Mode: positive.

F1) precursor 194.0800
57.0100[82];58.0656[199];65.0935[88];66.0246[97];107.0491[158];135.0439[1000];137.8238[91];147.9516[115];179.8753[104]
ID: Fragments with one fitting formula: 107.0491 C7H7O+, 58.0656 C3H8N+. Eluted at 419 s.

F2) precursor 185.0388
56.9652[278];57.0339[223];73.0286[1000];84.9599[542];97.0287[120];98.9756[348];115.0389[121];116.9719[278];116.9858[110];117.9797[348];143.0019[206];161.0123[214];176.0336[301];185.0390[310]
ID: Fragments with one fitting formula: 97.0287 C5H5O2+, 73.0286 C3H5O2+, 57.0339 C3H5O+. Eluted at 77 s.

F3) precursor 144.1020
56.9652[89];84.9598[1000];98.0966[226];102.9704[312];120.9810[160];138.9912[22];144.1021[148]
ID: The ion is C7H14NO2+. Some main peaks are unassigned, so the spectrum may be mixed. Eluted at 135 s.

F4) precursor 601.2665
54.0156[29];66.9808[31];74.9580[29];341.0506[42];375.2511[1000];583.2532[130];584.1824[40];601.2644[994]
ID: Likely the lipid SQMG 18:3 (C27H46O11S, [M+Na]+). Eluted at 1405 s.
Annotated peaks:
601.2644 = precursor
375.2511 = C21H36NaO4+

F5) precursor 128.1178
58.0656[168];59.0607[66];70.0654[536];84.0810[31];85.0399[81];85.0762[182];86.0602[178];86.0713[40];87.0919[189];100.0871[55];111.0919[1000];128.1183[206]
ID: Likely formula C6H13N3 ([M+H]+, ion C6H14N3+). Eluted at 1313 s.
Annotated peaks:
128.1183 = precursor
111.0919 = C6H11N2+ (NH3 lost)
100.0871 = C4H10N3+ (C2H4 lost)
87.0919 = C4H11N2+ (C2H3N lost)
85.0762 = C4H9N2+ (C2H5N lost)
70.0654 = C4H8N+ (C2H6N2 lost)
59.0607 = C2H7N2+ (C4H7N lost)
58.0656 = C3H8N+ (C3H6N2 lost)
Ranked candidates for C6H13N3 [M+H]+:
2-(2-methyl-4,5-dihydroimidazol-1-yl)ethanamine, CC1=NCCN1CCN, p=0.23
(2-methyl-1,4,5,6-tetrahydropyrimidin-6-yl)methanamine, CC1=NCCC(CN)N1, p=0.06
2,6-dimethyl-1,4,5,6-tetrahydropyrimidin-4-amine, CC1=NC(N)CC(C)N1, p=0.04
not listed, p=0.67

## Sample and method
Organism or sample type: Camellia sinensis
Mass spectrometer: Thermo Q-Exactive Focus
Sample: time: 6 years storage; material: dark tea leaves; factory: Guangxi Wuzhou Maosheng Tea Industry Co. Ltd; treatment: Liubao tea
Study: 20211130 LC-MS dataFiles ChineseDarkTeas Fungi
